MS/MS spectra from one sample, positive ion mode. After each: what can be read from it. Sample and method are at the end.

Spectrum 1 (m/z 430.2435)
x 99.046 intensity 6 ion C5H7O2+, x 115.039 intensity 10 ion C5H7O3+ from *C(=O)CCC(=O)OC, x 123.117 intensity 12 ion C9H15+, x 159.065 intensity 29 ion C7H11O4+ from *CCOC(=O)CCC(=O)OC, x 160.068 intensity 4, x 176.092 intensity 4, x 216.123 intensity 100 ion C10H18NO4+, x 217.125 intensity 10, x 242.137 intensity 6 ion C12H20NO4+, x 430.240 intensity 6 ion C21H36NO8+ precursor
Annotation: Likely COC(=O)CCC(=O)OCCN1C(C)(C)CC(OC(=O)CCC(=O)OC)CC1(C)C (C21H35NO8, [M+H]+). Class: Carboxylic acids and derivatives. Confidence 0.76. Retention time: 3.4 min.
Chance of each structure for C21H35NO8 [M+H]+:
COC(=O)CCC(=O)OCCN1C(C)(C)CC(OC(=O)CCC(=O)OC)CC1(C)C 76%
none of these 24%

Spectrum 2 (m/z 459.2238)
x 112.113 intensity 25 ion C7H14N+, x 144.081 intensity 17 ion C10H10N+, x 158.095 intensity 21 ion C11H12N+, x 168.081 intensity 30 ion C12H10N+, x 185.108 intensity 100 ion C12H13N2+, x 213.102 intensity 28 ion C13H13N2O+, x 298.191 intensity 28 ion C18H24N3O+, x 323.093 intensity 50, x 351.084 intensity 37, x 352.087 intensity 14
Annotation: Tentative composition C23H31N4O6+. Confidence 0.51. Retention time: 3.4 min.

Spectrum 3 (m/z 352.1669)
x 130.065 intensity 33 ion C9H8N+, x 132.082 intensity 37 ion C9H10N+, x 137.047 intensity 17, x 142.062 intensity 24, x 144.081 intensity 20 ion C10H10N+, x 153.041 intensity 30, x 159.092 intensity 100 ion C10H11N2+, x 170.059 intensity 29 ion C11H8NO+, x 179.117 intensity 31 ion C10H15N2O+, x 207.116 intensity 28 ion C16H15+
Annotation: Tentatively Trp-Phe, NC(Cc1c[nH]c2ccccc12)C(=O)NC(Cc1ccccc1)C(=O)O or a related isomer (C20H21N3O3, [M+H]+). Confidence 0.56. Retention time: 3.4 min.
Chance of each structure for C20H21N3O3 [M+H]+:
Trp-Phe, NC(Cc1c[nH]c2ccccc12)C(=O)NC(Cc1ccccc1)C(=O)O 37%
none of these 63%

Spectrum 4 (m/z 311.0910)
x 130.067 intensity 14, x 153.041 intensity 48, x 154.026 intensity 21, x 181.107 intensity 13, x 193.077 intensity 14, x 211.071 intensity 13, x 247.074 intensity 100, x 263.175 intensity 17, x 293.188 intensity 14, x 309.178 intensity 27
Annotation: Ion formula C18H15O5+; adduct and structure open. A better scan would help confirm this. Much of the strong signal is not assigned to this ion. Retention time: 3.5 min.

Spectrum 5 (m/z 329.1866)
x 149.062 intensity 5, x 174.080 intensity 4, x 186.111 intensity 4, x 198.129 intensity 4, x 212.081 intensity 5, x 214.108 intensity 33, x 215.118 intensity 95 ion C13H15N2O+, x 216.120 intensity 19, x 268.196 intensity 5, x 329.186 intensity 100 ion C19H25N2O3+ precursor
Annotation: Tentative composition C19H25N2O3+. A better scan would help confirm this. Confidence 0.86. Retention time: 3.5 min.

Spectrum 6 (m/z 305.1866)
x 103.054 intensity 8 ion C8H7+, x 120.080 intensity 30 ion C8H10N+, x 130.064 intensity 7 ion C9H8N+, x 136.080 intensity 17, x 146.096 intensity 100 ion C10H12N+, x 147.099 intensity 15, x 171.105 intensity 10, x 192.101 intensity 31 ion C11H14NO2+, x 193.101 intensity 10 ion C15H13+, x 197.112 intensity 10
Annotation: Likely formula C17H24N2O3 ([M+H]+, ion C17H25N2O3+). A better scan would help confirm this. Confidence 0.70. Retention time: 3.5 min.

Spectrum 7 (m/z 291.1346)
x 130.065 intensity 79 ion C9H8N+, x 132.044 intensity 98 ion C8H6NO+, x 148.075 intensity 35 ion C9H10NO+, x 157.077 intensity 50 ion C10H9N2+, x 158.060 intensity 100 ion C10H8NO+, x 173.071 intensity 32 ion C10H9N2O+, x 183.102 intensity 26 ion C10H15O3+, x 184.110 intensity 21, x 185.072 intensity 32 ion C11H9N2O+, x 219.079 intensity 34 ion C11H11N2O3+
Annotation: Tentative composition C15H19N2O4+. Confidence 0.52. Retention time: 3.5 min.

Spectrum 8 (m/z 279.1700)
x 93.068 intensity 6 ion C2H9N2O2+, x 103.056 intensity 14, x 103.103 intensity 5, x 120.080 intensity 100 ion C8H10N+, x 121.084 intensity 14, x 123.057 intensity 6, x 132.100 intensity 6 ion C6H14NO2+, x 165.136 intensity 4, x 249.094 intensity 5, x 261.193 intensity 6
Annotation: Tentatively Phenylalanylisoleucine, CCC(C)C(NC(=O)C(N)Cc1ccccc1)C(=O)O or a related isomer (C15H22N2O3, [M+H]+). Confidence 0.56. Retention time: 3.6 min.
Chance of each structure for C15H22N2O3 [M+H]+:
H-Phe-Leu-OH, CC(C)CC(NC(=O)C(N)Cc1ccccc1)C(=O)O 8%
Phenylalanylisoleucine, CCC(C)C(NC(=O)C(N)Cc1ccccc1)C(=O)O 4%
none of these 88%

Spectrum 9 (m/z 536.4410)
x 120.084 intensity 13, x 183.103 intensity 16 ion C10H15O3+, x 448.344 intensity 59 ion C27H46NO4+, x 449.344 intensity 25, x 465.366 intensity 9 ion C27H49N2O4+, x 466.372 intensity 9, x 519.412 intensity 56 ion C31H55N2O4+, x 520.430 intensity 11, x 521.427 intensity 11, x 536.443 intensity 100 ion C31H58N3O4+ precursor
Annotation: Likely formula C31H57N3O4 ([M+H]+, ion C31H58N3O4+). A better scan would help confirm this. Confidence 0.81. Retention time: 3.6 min.
Chance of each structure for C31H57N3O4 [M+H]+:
CC(CCC(=O)NCCCNCCCCN)C1CCC2C3C(O)C(O)C4CC(O)CCC4(C)C3CCC12C (in silico) 11%
CC(CCC(=O)NCCCCNCCCN)C1CCC2C3C(O)C(O)C4CC(O)CCC4(C)C3CCC12C (in silico) 5%
none of these 84%

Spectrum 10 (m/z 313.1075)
x 107.051 intensity 54 ion C7H7O+, x 145.065 intensity 30 ion C10H9O+, x 207.081 intensity 38 ion C15H11O+, x 221.096 intensity 62 ion C16H13O+, x 225.091 intensity 100 ion C15H13O2+, x 231.081 intensity 39 ion C17H11O+, x 249.087 intensity 72, x 267.101 intensity 96 ion C17H15O3+, x 277.085 intensity 49 ion C18H13O3+, x 295.097 intensity 36 ion C18H15O4+
Annotation: Likely formula C18H16O5 ([M+H]+, ion C18H17O5+). Confidence 0.87. Retention time: 3.7 min.

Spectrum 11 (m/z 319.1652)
x 106.067 intensity 11 ion C7H8N+, x 125.084 intensity 11, x 132.083 intensity 8, x 134.062 intensity 18, x 148.076 intensity 100 ion C9H10NO+, x 166.084 intensity 43 ion C9H12NO2+, x 176.072 intensity 10 ion C10H10NO2+, x 194.081 intensity 45 ion C10H12NO3+, x 195.086 intensity 10, x 259.139 intensity 8
Annotation: Likely formula C17H22N2O4 ([M+H]+, ion C17H23N2O4+). Confidence 0.83. Retention time: 3.8 min.

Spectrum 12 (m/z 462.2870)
x 104.053 intensity 55 ion C4H10NS+, x 125.096 intensity 15 ion C8H13O+, x 133.031 intensity 97 ion C5H9O2S+, x 141.067 intensity 10, x 150.059 intensity 100 ion C5H12NO2S+, x 162.054 intensity 10 ion C9H8NO2+, x 293.216 intensity 14 ion C15H33O3S+, x 294.210 intensity 11, x 329.214 intensity 10, x 460.247 intensity 12
Annotation: Tentative composition C23H44NO6S+. A better scan would help confirm this. Confidence 0.74. Retention time: 3.8 min.

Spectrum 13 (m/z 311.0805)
x 92.050 intensity 8 ion C6H6N+ from *c1ccc(N)cc1, x 108.045 intensity 46 ion C6H6NO+, x 154.061 intensity 14 ion C6H8N3O2+ from *Nc1cc(OC)nc(OC)n1, x 155.070 intensity 8 ion C8H11O3+, x 156.011 intensity 24 ion C6H6NO2S+ from *S(=O)(=O)c1ccc(N)cc1, x 156.077 intensity 100 ion C6H10N3O2+ from *Nc1cc(OC)nc(OC)n1, x 157.080 intensity 7, x 173.058 intensity 15, x 245.102 intensity 13 ion C12H13N4O2+, x 311.080 intensity 11 ion C12H15N4O4S+ precursor
Annotation: Likely Sulfadimethoxine, COc1cc(NS(=O)(=O)c2ccc(N)cc2)nc(OC)n1 (C12H14N4O4S, [M+H]+). Confidence 0.78. Retention time: 3.8 min.
Chance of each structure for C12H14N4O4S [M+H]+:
Sulfadimethoxine, COc1cc(NS(=O)(=O)c2ccc(N)cc2)nc(OC)n1 78%
sulphamoprine, COc1cc(OC)nc(NS(=O)(=O)c2ccc(N)cc2)n1 9%
Sulfadoxine, COc1ncnc(NS(=O)(=O)c2ccc(N)cc2)c1OC 5%
none of these 8%

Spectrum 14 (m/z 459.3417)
x 104.053 intensity 36, x 116.071 intensity 33 ion C5H10NO2+, x 130.085 intensity 32 ion C6H12NO2+, x 133.031 intensity 65, x 150.058 intensity 75, x 158.083 intensity 32, x 175.108 intensity 35 ion C7H15N2O3+, x 211.134 intensity 46 ion C12H19O3+, x 293.210 intensity 100 ion C13H29N2O5+, x 311.225 intensity 27
Annotation: Likely formula C24H46N2O6 ([M+H]+, ion C24H47N2O6+). A better scan would help confirm this. Confidence 0.82. Retention time: 3.9 min.

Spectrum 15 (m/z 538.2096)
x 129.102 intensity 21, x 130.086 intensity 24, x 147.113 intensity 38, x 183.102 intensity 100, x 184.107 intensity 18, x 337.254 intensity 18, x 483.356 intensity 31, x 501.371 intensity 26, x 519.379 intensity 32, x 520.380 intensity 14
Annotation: Tentative composition C22H36NO14+. A better scan would help confirm this. Retention time: 3.9 min.

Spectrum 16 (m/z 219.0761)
x 128.049 intensity 16 ion C9H6N+, x 130.065 intensity 100 ion C9H8N+, x 132.045 intensity 86 ion C8H6NO+, x 133.049 intensity 13, x 146.061 intensity 34 ion C9H8NO+, x 156.046 intensity 28 ion C10H6NO+, x 157.075 intensity 25 ion C10H9N2+, x 158.060 intensity 18 ion C10H8NO+, x 173.071 intensity 13 ion C10H9N2O+, x 174.056 intensity 30 ion C10H8NO2+
Annotation: Likely formula C11H10N2O3 ([M+H]+, ion C11H11N2O3+). Confidence 0.89. Retention time: 4.0 min.

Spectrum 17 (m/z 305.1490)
x 130.065 intensity 86 ion C9H8N+, x 132.044 intensity 100 ion C8H6NO+, x 156.044 intensity 18 ion C10H6NO+, x 157.076 intensity 53 ion C10H9N2+, x 158.061 intensity 87 ion C10H8NO+, x 173.071 intensity 17 ion C10H9N2O+, x 174.053 intensity 23 ion C10H8NO2+, x 186.128 intensity 18 ion C13H16N+, x 198.128 intensity 18 ion C14H16N+, x 219.075 intensity 24 ion C11H11N2O3+
Annotation: Likely formula C16H20N2O4 ([M+H]+, ion C16H21N2O4+). Confidence 0.90. Retention time: 4.0 min.

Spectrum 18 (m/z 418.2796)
x 86.061 intensity 32 ion C4H8NO+, x 132.065 intensity 100 ion C5H10NO3+, x 156.136 intensity 17, x 189.114 intensity 10, x 210.146 intensity 17, x 214.144 intensity 15 ion C11H20NO3+, x 240.161 intensity 15 ion C13H22NO3+, x 286.167 intensity 14 ion C14H24NO5+, x 293.204 intensity 11, x 304.179 intensity 12
Annotation: Tentative composition C21H40NO7+. A better scan would help confirm this. Confidence 0.75. Retention time: 4.1 min.

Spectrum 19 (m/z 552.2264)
x 182.095 intensity 3, x 183.101 intensity 7 ion C10H15O3+, x 196.113 intensity 5 ion C14H14N+, x 197.118 intensity 100 ion C11H17O3+, x 198.121 intensity 16, x 263.059 intensity 23 ion C6H15O11+
Annotation: Tentative composition C23H38NO14+. A better scan would help confirm this. Confidence 0.75. Retention time: 4.1 min.

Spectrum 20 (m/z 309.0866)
x 117.070 intensity 11 ion C9H9+, x 192.068 intensity 13, x 205.075 intensity 14 ion C14H9N2+, x 206.085 intensity 31, x 207.087 intensity 24, x 217.072 intensity 13, x 235.087 intensity 15 ion C15H11N2O+, x 263.082 intensity 100 ion C16H11N2O2+, x 264.084 intensity 31, x 292.224 intensity 9
Annotation: Likely formula C17H12N2O4 ([M+H]+, ion C17H13N2O4+). Confidence 0.77. Retention time: 4.1 min.
Chance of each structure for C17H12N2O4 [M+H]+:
Flazin, O=C(O)c1cc2c([nH]c3ccccc32)c(-c2ccc(CO)o2)n1 47%
none of these 53%

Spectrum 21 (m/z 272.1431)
x 167.072 intensity 1, x 199.122 intensity 2, x 230.098 intensity 1 ion C17H12N+, x 243.106 intensity 7, x 244.110 intensity 10 ion C18H14N+, x 245.114 intensity 1, x 256.112 intensity 11 ion C19H14N+, x 257.115 intensity 4, x 270.123 intensity 2, x 272.143 intensity 100 ion C20H18N+ precursor
Annotation: Likely formula C20H17N ([M+H]+, ion C20H18N+). Confidence 0.86. Retention time: 4.2 min.
Chance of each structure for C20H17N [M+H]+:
CCc1ccccc1-c1cccc2c1[nH]c1ccccc12 (in silico) 5%
9-(2-ethylphenyl)carbazole, CCc1ccccc1-n1c2ccccc2c2ccccc21 3%
CCc1cc(-c2ccccc2)cc2c1[nH]c1ccccc12 (in silico) 3%
none of these 89%

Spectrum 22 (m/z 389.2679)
x 131.085 intensity 47 ion C10H11+, x 145.101 intensity 64 ion C11H13+, x 157.100 intensity 53 ion C12H13+, x 159.117 intensity 64 ion C12H15+, x 199.146 intensity 41 ion C15H19+, x 211.148 intensity 56 ion C16H19+, x 306.242 intensity 51, x 324.251 intensity 53, x 353.248 intensity 100 ion C24H33O2+, x 371.260 intensity 58 ion C24H35O3+
Annotation: [M+H-2H2O]+ of C24H40O6; probably CC(CCC(=O)O)C1CCC2C3C(O)C(O)C4CC(O)CCC4(C)C3CC(O)C12C or a near isomer. Confidence 0.80. Retention time: 4.3 min.
Chance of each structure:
3beta,7alpha,12alpha-Trihydroxychol-5-en-24-oic Acid, CC(CCC(=O)O)C1CCC2C3C(O)C=C4CC(O)CCC4(C)C3CC(O)C12C as [M+H-H2O]+ 11%
CC(CCC(=O)O)C1CCC2C3C(O)C(O)C4CC(O)CCC4(C)C3CC(O)C12C as [M+H-2H2O]+ 5%
CC(CCC(=O)O)C1CCC2C3C(=O)C(O)C4CC(O)CCC4(C)C3CCC12C as [M+H-H2O]+ 4%
none of these 80%

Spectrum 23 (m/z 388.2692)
x 95.087 intensity 15 ion C7H11+, x 133.104 intensity 15, x 145.100 intensity 14 ion C11H13+, x 152.144 intensity 16 ion C10H18N+, x 168.138 intensity 16 ion C10H18NO+, x 288.234 intensity 20 ion C19H30NO+, x 306.241 intensity 100 ion C19H32NO2+, x 307.245 intensity 16, x 324.252 intensity 46 ion C19H34NO3+, x 353.248 intensity 11
Annotation: Tentative composition C20H38NO6+. Confidence 0.52. Retention time: 4.3 min.

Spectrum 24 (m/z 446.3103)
x 86.098 intensity 21 ion C5H12N+, x 133.031 intensity 23, x 142.087 intensity 37 ion C7H12NO2+, x 160.096 intensity 100 ion C7H14NO3+, x 183.104 intensity 58, x 184.103 intensity 33, x 243.201 intensity 55, x 314.196 intensity 22 ion C16H28NO5+, x 329.243 intensity 25, x 332.203 intensity 25 ion C16H30NO6+
Annotation: Tentative composition C23H44NO7+. Another ion of the same compound would help confirm this. Confidence 0.54. Retention time: 4.3 min.

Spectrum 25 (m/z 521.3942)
x 130.085 intensity 29 ion C6H12NO2+, x 147.113 intensity 69 ion C6H15N2O2+, x 211.135 intensity 54, x 212.136 intensity 27, x 321.256 intensity 32 ion C19H33N2O2+, x 339.266 intensity 34 ion C19H35N2O3+, x 485.374 intensity 59 ion C30H49N2O3+, x 503.384 intensity 100 ion C30H51N2O4+, x 504.388 intensity 30, x 521.394 intensity 61 ion C30H53N2O5+ precursor
Annotation: [M+H]+ of C30H52N2O5; probably Lys-CDCA, CC(CCC(=O)NC(CCCCN)C(=O)O)C1CCC2C3C(O)CC4CC(O)CCC4(C)C3CCC12C or a near isomer. Class: Steroids and steroid derivatives. Confidence 0.83. Retention time: 4.3 min.

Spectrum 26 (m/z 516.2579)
x 183.102 intensity 4, x 196.112 intensity 3, x 197.119 intensity 22 ion C11H17O3+, x 210.091 intensity 4, x 210.125 intensity 5, x 211.097 intensity 55 ion C11H15O4+, x 211.134 intensity 100 ion C12H19O3+, x 212.102 intensity 6, x 212.138 intensity 18, x 516.261 intensity 11 ion C28H38NO8+ precursor
Annotation: Tentative composition C28H38NO8+. A better scan would help confirm this. Confidence 0.69. Retention time: 4.4 min.

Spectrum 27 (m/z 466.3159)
x 121.040 intensity 32, x 123.055 intensity 49, x 137.046 intensity 78 ion C4H9O5+, x 139.051 intensity 100, x 141.066 intensity 50, x 183.105 intensity 52, x 193.122 intensity 21 ion C12H17O2+, x 211.133 intensity 34 ion C12H19O3+, x 337.253 intensity 35 ion C24H33O+, x 449.263 intensity 24
Annotation: Ion formula C26H44NO6+; adduct and structure open. A better scan would help confirm this. Confidence 0.91. Retention time: 4.4 min.

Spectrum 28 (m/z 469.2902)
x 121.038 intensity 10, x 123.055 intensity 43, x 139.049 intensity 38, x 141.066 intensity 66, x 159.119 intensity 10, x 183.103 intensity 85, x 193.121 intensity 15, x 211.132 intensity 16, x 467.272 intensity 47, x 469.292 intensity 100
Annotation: Tentative composition C29H41O5+. Another ion of the same compound would help confirm this. Retention time: 4.4 min.

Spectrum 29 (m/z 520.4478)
x 147.112 intensity 16 ion C6H15N2O2+, x 197.118 intensity 18 ion C11H17O3+, x 211.132 intensity 45 ion C12H19O3+, x 212.136 intensity 32, x 414.339 intensity 20, x 432.345 intensity 11 ion C27H46NO3+, x 485.375 intensity 33, x 503.384 intensity 32, x 503.416 intensity 29 ion C31H55N2O3+, x 520.447 intensity 100 ion C31H58N3O3+ precursor
Annotation: Tentative composition C31H58N3O3+. Confidence 0.68. Retention time: 4.4 min.
Chance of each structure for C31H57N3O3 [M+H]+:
CC(CCC(=O)O)C1CCC2C3C(O)CC4CC(NCCCNCCCCN)CCC4(C)C3CCC12C 8%
CC(CCC(=O)NCCCNCCCCN)C1CCC2C3CC(O)C4CC(O)CCC4(C)C3CCC12C (in silico) 5%
CC(CCC(=O)NCCCCNCCCN)C1CCC2C3CCC4CC(O)CCC4(C)C3CC(O)C12C (in silico) 3%
none of these 84%

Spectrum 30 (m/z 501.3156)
x 114.055 intensity 19, x 151.112 intensity 40 ion C10H15O+, x 197.118 intensity 49 ion C11H17O3+, x 211.134 intensity 15 ion C12H19O3+, x 275.200 intensity 15 ion C18H27O2+, x 293.211 intensity 100 ion C18H29O3+, x 421.305 intensity 22 ion C29H41O2+, x 437.296 intensity 16, x 483.306 intensity 27 ion C30H43O5+, x 501.311 intensity 16
Annotation: Tentative composition C30H45O6+. A better scan would help confirm this. Confidence 0.60. Retention time: 4.5 min.
Chance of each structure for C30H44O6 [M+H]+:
Ganolucidic acid A, CC(CC(=O)CC(C)C1CC(O)C2(C)C3=C(C(=O)CC12C)C1(C)CCC(=O)C(C)(C)C1CC3)C(=O)O 13%
Ganohainanic acid B, CC(CC(=O)CC(C)C1CCC2(C)C3=C(CCC12C)C1(C)CCC(=O)C(C)(CO)C1CC3=O)C(=O)O 3%
none of these 84%

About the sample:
Organism or sample type: Mus musculus
Mass spectrometer: impact
Study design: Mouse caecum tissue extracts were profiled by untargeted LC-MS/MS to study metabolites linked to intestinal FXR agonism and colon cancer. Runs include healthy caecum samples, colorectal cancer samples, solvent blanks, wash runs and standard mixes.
Health: healthy
Material: caecum tissue
Method: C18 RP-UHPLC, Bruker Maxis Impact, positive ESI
Extract: methanol-water (1:1)
Data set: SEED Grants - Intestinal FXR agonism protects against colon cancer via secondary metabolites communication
